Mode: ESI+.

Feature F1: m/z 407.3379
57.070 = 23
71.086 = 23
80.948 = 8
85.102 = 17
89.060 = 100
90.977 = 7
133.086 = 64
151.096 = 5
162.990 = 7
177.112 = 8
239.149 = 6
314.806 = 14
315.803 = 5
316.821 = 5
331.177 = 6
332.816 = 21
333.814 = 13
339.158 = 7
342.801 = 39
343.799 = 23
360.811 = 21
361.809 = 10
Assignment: C22H47O6+; most likely C22H46O6 as [M+H]+. No structure assigned. Likely class: Organooxygen compounds. Energy setting: 25.
Possible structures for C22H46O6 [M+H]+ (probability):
- Laureth-5, CCCCCCCCCCCCOCCOCCOCCOCCOCCO: 20%
- not listed: 80%
Fragment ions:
- 239.149: C10H23O6+
- 151.096: C6H15O4+
- 85.102: C6H13+
- 71.086: C5H11+
- 57.070: C4H9+

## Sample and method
Organism listed for the study: Homo sapiens
Data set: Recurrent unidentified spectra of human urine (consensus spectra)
